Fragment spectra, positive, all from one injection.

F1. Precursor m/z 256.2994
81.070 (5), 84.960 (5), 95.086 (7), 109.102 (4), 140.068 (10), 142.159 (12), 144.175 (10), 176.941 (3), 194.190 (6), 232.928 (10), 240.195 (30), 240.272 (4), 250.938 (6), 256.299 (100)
Ion formula C17H38N+; adduct and structure open. This scan alone may not settle the call. Eluted at 4.0 min.

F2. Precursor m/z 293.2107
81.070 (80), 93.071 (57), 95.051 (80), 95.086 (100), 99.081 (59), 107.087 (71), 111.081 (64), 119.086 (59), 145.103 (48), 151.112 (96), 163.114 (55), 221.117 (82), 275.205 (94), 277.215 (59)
Fragments with one fitting formula: 119.086 C9H11+, 111.081 C7H11O+, 99.081 C6H11O+, 95.086 C7H11+, 81.070 C6H9+. Eluted at 4.0 min.

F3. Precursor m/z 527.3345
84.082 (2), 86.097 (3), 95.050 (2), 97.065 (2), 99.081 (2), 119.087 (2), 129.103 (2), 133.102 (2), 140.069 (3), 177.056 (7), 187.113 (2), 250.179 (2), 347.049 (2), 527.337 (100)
Fragments with one fitting formula: 133.102 C10H13+, 97.065 C6H9O+, 86.097 C5H12N+, 84.082 C5H10N+. Commonly read as 86.097 (leucine or isoleucine immonium), 84.082 (lysine or pipecolate immonium), though other structures fit. Eluted at 4.0 min.

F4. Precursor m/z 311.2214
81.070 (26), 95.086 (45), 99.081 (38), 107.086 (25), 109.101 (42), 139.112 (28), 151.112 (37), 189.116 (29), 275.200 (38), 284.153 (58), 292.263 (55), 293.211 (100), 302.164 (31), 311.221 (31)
Ion formula C18H31O4+; adduct and structure open. Eluted at 4.1 min.

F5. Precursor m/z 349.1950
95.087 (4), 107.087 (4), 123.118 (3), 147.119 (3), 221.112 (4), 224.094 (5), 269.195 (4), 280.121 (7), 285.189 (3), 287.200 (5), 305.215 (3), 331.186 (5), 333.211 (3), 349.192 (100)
Losses from the precursor: H2O to 331.186. Eluted at 4.1 min.

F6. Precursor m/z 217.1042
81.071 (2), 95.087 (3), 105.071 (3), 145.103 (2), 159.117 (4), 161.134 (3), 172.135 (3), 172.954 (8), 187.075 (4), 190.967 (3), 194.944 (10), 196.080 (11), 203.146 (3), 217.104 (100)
Fragments with one fitting formula: 159.117 C12H15+. Eluted at 4.1 min.

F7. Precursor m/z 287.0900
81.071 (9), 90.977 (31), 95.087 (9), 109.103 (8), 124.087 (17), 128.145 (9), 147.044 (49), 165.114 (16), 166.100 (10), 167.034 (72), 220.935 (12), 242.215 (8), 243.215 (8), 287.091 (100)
Ion formula probably C16H15O5+. Eluted at 4.1 min.

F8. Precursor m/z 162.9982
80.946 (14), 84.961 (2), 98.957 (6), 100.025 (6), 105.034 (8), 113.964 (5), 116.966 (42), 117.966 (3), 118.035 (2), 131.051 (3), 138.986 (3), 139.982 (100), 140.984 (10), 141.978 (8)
Reads as inorganic or metal-containing ion. Eluted at 4.1 min.

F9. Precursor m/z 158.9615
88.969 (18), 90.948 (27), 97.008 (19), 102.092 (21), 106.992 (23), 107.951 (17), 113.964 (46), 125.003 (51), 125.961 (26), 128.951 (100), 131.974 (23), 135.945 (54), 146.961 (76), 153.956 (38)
Reads as inorganic or metal-containing ion. Eluted at 4.1 min.

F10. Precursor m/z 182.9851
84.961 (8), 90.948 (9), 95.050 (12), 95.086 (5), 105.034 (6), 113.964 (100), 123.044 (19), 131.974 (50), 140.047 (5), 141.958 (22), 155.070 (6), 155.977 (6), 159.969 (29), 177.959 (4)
Reads as inorganic or metal-containing ion. Eluted at 4.1 min.

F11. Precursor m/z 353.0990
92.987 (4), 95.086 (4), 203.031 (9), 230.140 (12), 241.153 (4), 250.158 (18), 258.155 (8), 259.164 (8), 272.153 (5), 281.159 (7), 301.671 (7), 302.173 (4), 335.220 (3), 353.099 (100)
Ion formula C18H18NaO6+; adduct and structure open. Another ion of the same compound would help confirm this. Eluted at 4.1 min.

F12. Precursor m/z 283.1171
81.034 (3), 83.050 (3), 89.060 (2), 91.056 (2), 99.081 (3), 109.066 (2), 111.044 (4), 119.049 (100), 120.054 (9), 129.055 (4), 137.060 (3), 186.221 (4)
Ion formula probably C14H19O6+. The call may need more than this one scan. Eluted at 4.2 min.
Peak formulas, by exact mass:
- 119.049 C8H7O+

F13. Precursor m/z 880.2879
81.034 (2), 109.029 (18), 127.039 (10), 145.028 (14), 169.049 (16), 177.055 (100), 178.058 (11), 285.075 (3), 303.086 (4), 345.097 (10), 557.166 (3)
Tentatively COc1cc(C=CC(=O)OCC2OC(COC(C)=O)(OC3OC(COC(C)=O)C(O)C(OC(C)=O)C3OC(C)=O)C(OC(=O)C=Cc3ccc(O)c(OC)c3)C2O)ccc1O or a related isomer (C40H46O21, [M+NH4]+). Class: Carboxylic acids and derivatives. Eluted at 4.2 min.
Possible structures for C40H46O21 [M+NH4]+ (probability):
- 0.30 COc1cc(C=CC(=O)OCC2OC(COC(C)=O)(OC3OC(COC(C)=O)C(OC(C)=O)C(O)C3OC(C)=O)C(OC(=O)C=Cc3ccc(O)c(OC)c3)C2O)ccc1O
- 0.19 COc1cc(C=CC(=O)OCC2OC(COC(C)=O)(OC3OC(COC(C)=O)C(O)C(OC(C)=O)C3OC(C)=O)C(OC(=O)C=Cc3ccc(O)c(OC)c3)C2O)ccc1O
- 0.09 COc1cc(C=CC(=O)OCC2OC(COC(C)=O)(OC3OC(COC(C)=O)C(OC(C)=O)C(OC(C)=O)C3O)C(OC(=O)C=Cc3ccc(O)c(OC)c3)C2O)ccc1O
- 0.42 something else
Peak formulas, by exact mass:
- 345.097 C18H17O7+
- 303.086 C16H15O6+
- 177.055 C10H9O3+
- 169.049 C8H9O4+
- 145.028 C9H5O2+
- 127.039 C6H7O3+
- 109.029 C6H5O2+

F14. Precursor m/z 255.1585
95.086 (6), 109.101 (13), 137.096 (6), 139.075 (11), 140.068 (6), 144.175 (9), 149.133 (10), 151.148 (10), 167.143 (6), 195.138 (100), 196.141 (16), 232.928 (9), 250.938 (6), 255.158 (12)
Ion C14H23O4+, likely [M+H]+ of C14H22O4; structure open. Eluted at 4.2 min.
Peak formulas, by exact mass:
- 255.158 C14H23O4+ (precursor)
- 195.138 C12H19O2+
- 167.143 C11H19O+
- 151.148 C11H19+
- 149.133 C11H17+
- 139.075 C8H11O2+
- 137.096 C9H13O+
- 109.101 C8H13+
- 95.086 C7H11+

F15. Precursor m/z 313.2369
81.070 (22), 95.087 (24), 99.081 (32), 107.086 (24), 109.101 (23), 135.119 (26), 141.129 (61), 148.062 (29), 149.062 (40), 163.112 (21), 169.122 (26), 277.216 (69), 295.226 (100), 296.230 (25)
Ion formula probably C18H33O4+. This scan alone may not settle the call. Eluted at 4.2 min.

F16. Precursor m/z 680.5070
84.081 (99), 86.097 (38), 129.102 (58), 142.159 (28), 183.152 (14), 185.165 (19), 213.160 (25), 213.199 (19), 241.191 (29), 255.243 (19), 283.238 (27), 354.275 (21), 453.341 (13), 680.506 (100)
Ion formula probably C35H66N7O6+. Eluted at 4.3 min.
Peak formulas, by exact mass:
- 680.506 C35H66N7O6+ (precursor)
- 453.341 C19H45N6O6+
- 354.275 C19H36N3O3+
- 283.238 C16H31N2O2+
- 255.243 C15H31N2O+
- 241.191 C13H25N2O2+
- 213.160 C11H21N2O2+
- 185.165 C10H21N2O+
- 142.159 C9H20N+
- 129.102 C6H13N2O+
- 86.097 C5H12N+
- 84.081 C5H10N+

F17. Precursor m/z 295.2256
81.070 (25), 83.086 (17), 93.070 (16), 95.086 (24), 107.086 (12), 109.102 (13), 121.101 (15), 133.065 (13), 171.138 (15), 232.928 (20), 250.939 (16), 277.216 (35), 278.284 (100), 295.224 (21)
Ion C18H31O3+, likely [M+H]+ of C18H30O3; structure open. Eluted at 4.3 min.
Peak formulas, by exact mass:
- 295.224 C18H31O3+ (precursor)
- 277.216 C18H29O2+
- 171.138 C10H19O2+
- 133.065 C9H9O+
- 109.102 C8H13+
- 107.086 C8H11+
- 95.086 C7H11+
- 93.070 C7H9+
- 83.086 C6H11+
- 81.070 C6H9+

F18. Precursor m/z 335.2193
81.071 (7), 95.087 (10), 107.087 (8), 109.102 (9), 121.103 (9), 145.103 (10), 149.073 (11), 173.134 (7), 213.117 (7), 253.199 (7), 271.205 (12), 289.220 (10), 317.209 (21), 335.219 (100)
Ion formula probably C18H32NaO4+. Eluted at 4.3 min.

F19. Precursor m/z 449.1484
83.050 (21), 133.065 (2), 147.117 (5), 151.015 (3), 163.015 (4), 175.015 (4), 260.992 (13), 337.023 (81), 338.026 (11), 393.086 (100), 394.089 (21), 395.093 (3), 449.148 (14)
Ion C19H31O8P2+, likely [M+H]+ of C19H30O8P2; structure open. Eluted at 4.3 min.
Possible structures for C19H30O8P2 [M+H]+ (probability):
- 0.51 CC(C)(C)c1ccc(OP2(=O)OCC3(COP(=O)(O)OC3)CO2)c(C(C)(C)C)c1
- 0.49 something else
Peak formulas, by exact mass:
- 449.148 C19H31O8P2+ (precursor)
- 393.086 C15H23O8P2+
- 337.023 C11H15O8P2+
- 260.992 C5H11O8P2+
- 175.015 C6H8O4P+
- 147.117 C11H15+
- 83.050 C5H7O+

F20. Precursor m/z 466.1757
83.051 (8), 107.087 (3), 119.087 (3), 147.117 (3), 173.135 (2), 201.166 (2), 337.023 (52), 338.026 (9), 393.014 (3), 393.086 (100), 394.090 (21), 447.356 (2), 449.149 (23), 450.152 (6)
Ion formula probably C19H34NO8P2+. Another ion of the same compound would help confirm this. Eluted at 4.3 min.
Peak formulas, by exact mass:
- 449.149 C19H31O8P2+
- 393.086 C15H23O8P2+
- 337.023 C11H15O8P2+

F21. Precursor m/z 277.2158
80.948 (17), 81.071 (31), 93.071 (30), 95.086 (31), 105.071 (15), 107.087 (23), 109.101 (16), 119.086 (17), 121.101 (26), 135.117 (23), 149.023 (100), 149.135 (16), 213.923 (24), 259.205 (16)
Ion formula C18H29O2+; adduct and structure open. This scan alone may not settle the call. Eluted at 4.3 min.

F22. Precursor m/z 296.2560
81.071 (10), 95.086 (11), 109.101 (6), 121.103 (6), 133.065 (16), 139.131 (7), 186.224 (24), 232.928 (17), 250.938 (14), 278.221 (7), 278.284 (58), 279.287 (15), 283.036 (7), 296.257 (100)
Ion formula C16H35NNaO2+; adduct and structure open. Another ion of the same compound would help confirm this. Eluted at 4.3 min.

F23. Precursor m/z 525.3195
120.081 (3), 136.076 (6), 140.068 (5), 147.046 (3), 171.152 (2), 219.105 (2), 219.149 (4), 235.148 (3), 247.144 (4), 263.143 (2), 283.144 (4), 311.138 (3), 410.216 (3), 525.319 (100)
Fragments with one fitting formula: 136.076 C8H10NO+, 120.081 C8H10N+. Commonly read as 136.076 (tyrosine immonium), 120.081 (phenylalanine immonium), though other structures fit. Eluted at 4.3 min.

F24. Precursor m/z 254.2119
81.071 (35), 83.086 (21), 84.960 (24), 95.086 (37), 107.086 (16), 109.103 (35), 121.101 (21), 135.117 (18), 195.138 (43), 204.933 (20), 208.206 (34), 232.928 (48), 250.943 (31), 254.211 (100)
Ion formula C15H28NO2+; adduct and structure open. Eluted at 4.4 min.

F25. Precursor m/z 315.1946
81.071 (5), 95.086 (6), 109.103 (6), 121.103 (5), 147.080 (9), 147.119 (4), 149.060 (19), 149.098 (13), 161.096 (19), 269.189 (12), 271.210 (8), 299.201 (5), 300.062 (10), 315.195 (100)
Ion formula C20H27O3+; adduct and structure open. This scan alone may not settle the call. Eluted at 4.4 min.

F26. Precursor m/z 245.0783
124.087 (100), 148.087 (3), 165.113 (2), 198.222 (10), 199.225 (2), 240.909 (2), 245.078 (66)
Ion formula C12H14NaO4+; adduct and structure open. Another ion of the same compound would help confirm this. Eluted at 4.4 min.

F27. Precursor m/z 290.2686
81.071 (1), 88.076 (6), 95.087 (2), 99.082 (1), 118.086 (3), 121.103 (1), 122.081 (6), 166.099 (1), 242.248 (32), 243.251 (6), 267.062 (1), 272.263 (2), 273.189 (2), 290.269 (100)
Ion formula probably C16H36NO3+. This scan alone may not settle the call. Eluted at 4.4 min.
Peak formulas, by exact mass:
- 290.269 C16H36NO3+ (precursor)
- 242.248 C15H32NO+
- 122.081 C4H12NO3+
- 118.086 C5H12NO2+
- 88.076 C4H10NO+

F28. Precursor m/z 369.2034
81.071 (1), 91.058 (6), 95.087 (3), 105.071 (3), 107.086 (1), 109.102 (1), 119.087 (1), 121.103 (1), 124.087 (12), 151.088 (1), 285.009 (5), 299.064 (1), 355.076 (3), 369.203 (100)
Ion C21H30NaO4+, likely [M+Na]+ of C21H30O4; structure open. Eluted at 4.4 min.

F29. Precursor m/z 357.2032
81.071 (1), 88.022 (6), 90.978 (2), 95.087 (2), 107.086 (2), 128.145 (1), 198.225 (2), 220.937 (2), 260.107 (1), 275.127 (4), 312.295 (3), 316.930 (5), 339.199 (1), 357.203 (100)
Ion formula probably C20H30NaO4+. Eluted at 4.5 min.

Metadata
Source given for the study: Homo sapiens
MS platform: Q Exactive
Preparation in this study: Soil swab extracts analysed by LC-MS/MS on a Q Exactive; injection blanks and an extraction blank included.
Material: soil beneath corpse left hip
Health: pre rupture
Setting: pine forest
Time: 4 days since placement
Treatment: corpse decomposition
Study: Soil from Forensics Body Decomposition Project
